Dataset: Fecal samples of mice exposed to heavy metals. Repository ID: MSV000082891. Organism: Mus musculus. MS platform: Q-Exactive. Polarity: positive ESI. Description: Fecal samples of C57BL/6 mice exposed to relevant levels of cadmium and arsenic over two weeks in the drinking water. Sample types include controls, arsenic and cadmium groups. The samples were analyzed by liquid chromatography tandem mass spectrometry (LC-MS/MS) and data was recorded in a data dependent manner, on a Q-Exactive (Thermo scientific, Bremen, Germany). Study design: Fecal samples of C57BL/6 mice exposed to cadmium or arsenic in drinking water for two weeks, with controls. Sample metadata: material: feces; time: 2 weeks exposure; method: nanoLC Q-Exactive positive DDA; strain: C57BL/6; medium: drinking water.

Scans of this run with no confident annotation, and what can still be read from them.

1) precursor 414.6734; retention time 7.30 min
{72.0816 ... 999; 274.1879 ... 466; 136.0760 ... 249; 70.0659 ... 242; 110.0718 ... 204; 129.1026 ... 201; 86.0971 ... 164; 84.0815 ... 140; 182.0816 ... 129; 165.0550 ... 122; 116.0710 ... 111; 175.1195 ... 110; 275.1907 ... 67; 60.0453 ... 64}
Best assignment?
By mass alone: 116.0710 C5H10NO2+, 110.0718 C5H8N3+, 86.0971 C5H12N+, 84.0815 C5H10N+, 72.0816 C4H10N+, 70.0659 C4H8N+, 60.0453 C2H6NO+. Commonly read as 110.0718 (histidine immonium), 86.0971 (leucine or isoleucine immonium), 70.0659 (proline immonium), though other structures fit.

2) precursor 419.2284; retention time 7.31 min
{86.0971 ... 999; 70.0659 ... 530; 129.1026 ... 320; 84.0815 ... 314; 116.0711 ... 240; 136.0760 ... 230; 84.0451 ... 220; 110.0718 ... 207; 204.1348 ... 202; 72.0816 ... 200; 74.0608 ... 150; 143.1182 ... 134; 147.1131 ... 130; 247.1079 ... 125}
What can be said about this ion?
By mass alone: 147.1131 C6H15N2O2+, 116.0711 C5H10NO2+, 110.0718 C5H8N3+, 86.0971 C5H12N+, 84.0815 C5H10N+, 84.0451 C4H6NO+, 74.0608 C3H8NO+, 72.0816 C4H10N+, 70.0659 C4H8N+. Commonly read as 110.0718 (histidine immonium), 86.0971 (leucine or isoleucine immonium), 84.0815 (lysine or pipecolate immonium), though other structures fit.

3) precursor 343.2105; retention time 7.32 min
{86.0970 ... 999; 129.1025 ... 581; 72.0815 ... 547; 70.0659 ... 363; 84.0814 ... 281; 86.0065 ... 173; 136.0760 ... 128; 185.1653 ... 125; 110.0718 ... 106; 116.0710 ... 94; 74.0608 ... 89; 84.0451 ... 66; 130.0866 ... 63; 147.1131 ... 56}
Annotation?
By mass alone: 147.1131 C6H15N2O2+, 116.0710 C5H10NO2+, 110.0718 C5H8N3+, 86.0970 C5H12N+, 84.0814 C5H10N+, 84.0451 C4H6NO+, 74.0608 C3H8NO+, 72.0815 C4H10N+, 70.0659 C4H8N+. Commonly read as 86.0970 (leucine or isoleucine immonium), 84.0814 (lysine or pipecolate immonium), 70.0659 (proline immonium), though other structures fit.

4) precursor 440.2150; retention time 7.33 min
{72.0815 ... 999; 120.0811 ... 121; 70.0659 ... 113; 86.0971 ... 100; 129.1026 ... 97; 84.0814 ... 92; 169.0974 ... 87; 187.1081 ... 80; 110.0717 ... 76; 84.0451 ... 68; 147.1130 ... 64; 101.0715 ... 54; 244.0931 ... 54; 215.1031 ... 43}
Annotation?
By mass alone: 147.1130 C6H15N2O2+, 120.0811 C8H10N+, 110.0717 C5H8N3+, 101.0715 C4H9N2O+, 86.0971 C5H12N+, 84.0814 C5H10N+, 84.0451 C4H6NO+, 72.0815 C4H10N+, 70.0659 C4H8N+. Candidate ion formulas, none certain: C19H30N5O7+, score 0.09.

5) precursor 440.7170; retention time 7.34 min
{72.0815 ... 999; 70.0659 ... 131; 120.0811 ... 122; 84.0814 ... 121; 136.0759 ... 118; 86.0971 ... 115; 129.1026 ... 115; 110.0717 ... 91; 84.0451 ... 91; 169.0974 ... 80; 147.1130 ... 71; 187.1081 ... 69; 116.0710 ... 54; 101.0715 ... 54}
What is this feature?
By mass alone: 147.1130 C6H15N2O2+, 120.0811 C8H10N+, 116.0710 C5H10NO2+, 110.0717 C5H8N3+, 101.0715 C4H9N2O+, 86.0971 C5H12N+, 84.0814 C5H10N+, 84.0451 C4H6NO+, 72.0815 C4H10N+, 70.0659 C4H8N+.

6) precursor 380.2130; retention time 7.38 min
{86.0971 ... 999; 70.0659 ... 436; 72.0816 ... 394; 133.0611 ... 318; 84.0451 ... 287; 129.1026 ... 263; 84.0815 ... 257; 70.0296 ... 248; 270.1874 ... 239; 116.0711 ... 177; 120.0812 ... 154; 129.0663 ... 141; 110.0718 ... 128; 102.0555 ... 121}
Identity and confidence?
By mass alone: 129.0663 C5H9N2O2+, 120.0812 C8H10N+, 116.0711 C5H10NO2+, 110.0718 C5H8N3+, 102.0555 C4H8NO2+, 86.0971 C5H12N+, 84.0815 C5H10N+, 84.0451 C4H6NO+, 72.0816 C4H10N+, 70.0659 C4H8N+, 70.0296 C3H4NO+. Commonly read as 120.0812 (phenylalanine immonium), 86.0971 (leucine or isoleucine immonium), 84.0815 (lysine or pipecolate immonium), though other structures fit.

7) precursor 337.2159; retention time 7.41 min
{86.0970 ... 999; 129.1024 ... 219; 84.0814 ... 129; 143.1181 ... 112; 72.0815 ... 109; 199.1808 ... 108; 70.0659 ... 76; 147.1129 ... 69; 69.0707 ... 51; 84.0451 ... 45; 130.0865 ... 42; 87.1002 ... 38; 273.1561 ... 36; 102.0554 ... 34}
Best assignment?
By mass alone: 147.1129 C6H15N2O2+, 86.0970 C5H12N+, 84.0814 C5H10N+, 72.0815 C4H10N+, 70.0659 C4H8N+, 69.0707 C5H9+.

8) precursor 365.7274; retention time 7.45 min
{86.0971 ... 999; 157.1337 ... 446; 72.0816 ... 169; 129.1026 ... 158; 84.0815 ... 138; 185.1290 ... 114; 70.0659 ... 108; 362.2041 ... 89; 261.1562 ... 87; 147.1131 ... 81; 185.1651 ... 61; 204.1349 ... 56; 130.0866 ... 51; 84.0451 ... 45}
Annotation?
By mass alone: 147.1131 C6H15N2O2+, 86.0971 C5H12N+, 84.0815 C5H10N+, 72.0816 C4H10N+, 70.0659 C4H8N+. Commonly read as 86.0971 (leucine or isoleucine immonium), though other structures fit.

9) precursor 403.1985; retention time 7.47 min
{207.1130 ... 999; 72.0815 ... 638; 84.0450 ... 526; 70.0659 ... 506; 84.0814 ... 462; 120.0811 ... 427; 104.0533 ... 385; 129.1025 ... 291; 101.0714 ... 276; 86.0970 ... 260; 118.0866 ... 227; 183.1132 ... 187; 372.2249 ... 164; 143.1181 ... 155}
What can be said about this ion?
By mass alone: 120.0811 C8H10N+, 118.0866 C5H12NO2+, 101.0714 C4H9N2O+, 86.0970 C5H12N+, 84.0814 C5H10N+, 84.0450 C4H6NO+, 72.0815 C4H10N+, 70.0659 C4H8N+. Commonly read as 120.0811 (phenylalanine immonium), 86.0970 (leucine or isoleucine immonium), 84.0814 (lysine or pipecolate immonium), though other structures fit. Candidate ion formulas, none certain: C20H27N4O5+, score 0.38.

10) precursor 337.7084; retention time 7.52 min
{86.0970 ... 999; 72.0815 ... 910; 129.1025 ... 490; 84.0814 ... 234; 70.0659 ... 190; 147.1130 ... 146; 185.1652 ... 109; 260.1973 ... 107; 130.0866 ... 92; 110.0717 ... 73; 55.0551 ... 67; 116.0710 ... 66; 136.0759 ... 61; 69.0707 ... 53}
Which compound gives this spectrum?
By mass alone: 116.0710 C5H10NO2+, 110.0717 C5H8N3+, 86.0970 C5H12N+, 84.0814 C5H10N+, 72.0815 C4H10N+, 70.0659 C4H8N+, 69.0707 C5H9+, 55.0551 C4H7+. Commonly read as 86.0970 (leucine or isoleucine immonium), 84.0814 (lysine or pipecolate immonium), 70.0659 (proline immonium), though other structures fit.

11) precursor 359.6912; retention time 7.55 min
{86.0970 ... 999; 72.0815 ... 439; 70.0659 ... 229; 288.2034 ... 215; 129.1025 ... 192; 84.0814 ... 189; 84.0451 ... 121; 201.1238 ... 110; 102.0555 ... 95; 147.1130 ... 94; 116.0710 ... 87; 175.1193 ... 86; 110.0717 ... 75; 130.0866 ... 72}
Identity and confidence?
By mass alone: 147.1130 C6H15N2O2+, 116.0710 C5H10NO2+, 110.0717 C5H8N3+, 102.0555 C4H8NO2+, 86.0970 C5H12N+, 84.0814 C5H10N+, 84.0451 C4H6NO+, 72.0815 C4H10N+, 70.0659 C4H8N+. Commonly read as 86.0970 (leucine or isoleucine immonium), 84.0814 (lysine or pipecolate immonium), 70.0659 (proline immonium), though other structures fit.

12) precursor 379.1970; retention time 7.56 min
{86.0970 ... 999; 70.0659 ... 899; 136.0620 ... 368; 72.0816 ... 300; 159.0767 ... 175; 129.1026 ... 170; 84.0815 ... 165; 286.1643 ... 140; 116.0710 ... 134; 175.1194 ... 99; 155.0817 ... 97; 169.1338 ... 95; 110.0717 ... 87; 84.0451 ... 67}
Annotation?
By mass alone: 159.0767 C6H11N2O3+, 116.0710 C5H10NO2+, 110.0717 C5H8N3+, 86.0970 C5H12N+, 84.0815 C5H10N+, 84.0451 C4H6NO+, 72.0816 C4H10N+, 70.0659 C4H8N+. Commonly read as 86.0970 (leucine or isoleucine immonium), 84.0815 (lysine or pipecolate immonium), 70.0659 (proline immonium), though other structures fit.

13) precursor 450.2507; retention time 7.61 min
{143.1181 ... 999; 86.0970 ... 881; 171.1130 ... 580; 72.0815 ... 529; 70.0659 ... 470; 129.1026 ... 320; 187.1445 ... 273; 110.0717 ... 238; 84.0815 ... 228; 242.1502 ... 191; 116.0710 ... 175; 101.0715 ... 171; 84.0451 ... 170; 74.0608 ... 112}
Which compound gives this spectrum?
By mass alone: 116.0710 C5H10NO2+, 110.0717 C5H8N3+, 101.0715 C4H9N2O+, 86.0970 C5H12N+, 84.0815 C5H10N+, 84.0451 C4H6NO+, 74.0608 C3H8NO+, 72.0815 C4H10N+, 70.0659 C4H8N+. Commonly read as 110.0717 (histidine immonium), 86.0970 (leucine or isoleucine immonium), 84.0815 (lysine or pipecolate immonium), though other structures fit. Candidate ion formulas, none certain: C25H32N5O3+, score 0.23.

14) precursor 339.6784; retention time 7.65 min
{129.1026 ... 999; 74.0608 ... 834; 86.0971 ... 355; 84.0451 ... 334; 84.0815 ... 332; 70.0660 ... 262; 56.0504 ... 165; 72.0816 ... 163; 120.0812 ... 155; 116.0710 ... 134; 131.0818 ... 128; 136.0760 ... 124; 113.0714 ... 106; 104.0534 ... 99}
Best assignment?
By mass alone: 131.0818 C5H11N2O2+, 120.0812 C8H10N+, 116.0710 C5H10NO2+, 113.0714 C5H9N2O+, 86.0971 C5H12N+, 84.0815 C5H10N+, 84.0451 C4H6NO+, 74.0608 C3H8NO+, 72.0816 C4H10N+, 70.0660 C4H8N+, 56.0504 C3H6N+. Commonly read as 120.0812 (phenylalanine immonium), 86.0971 (leucine or isoleucine immonium), 84.0815 (lysine or pipecolate immonium), though other structures fit.

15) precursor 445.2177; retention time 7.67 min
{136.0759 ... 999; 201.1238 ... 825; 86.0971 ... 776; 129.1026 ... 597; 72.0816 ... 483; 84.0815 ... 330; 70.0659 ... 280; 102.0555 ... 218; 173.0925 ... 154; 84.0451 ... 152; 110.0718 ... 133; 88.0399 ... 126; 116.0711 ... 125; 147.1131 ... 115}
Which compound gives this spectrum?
By mass alone: 173.0925 C7H13N2O3+, 147.1131 C6H15N2O2+, 116.0711 C5H10NO2+, 110.0718 C5H8N3+, 102.0555 C4H8NO2+, 88.0399 C3H6NO2+, 86.0971 C5H12N+, 84.0815 C5H10N+, 84.0451 C4H6NO+, 72.0816 C4H10N+, 70.0659 C4H8N+. Commonly read as 86.0971 (leucine or isoleucine immonium), 84.0815 (lysine or pipecolate immonium), 84.0451 (glutamate or glutamine fragment), though other structures fit. Candidate ion formulas, none certain: C19H30N6NaO5+, score 0.45.
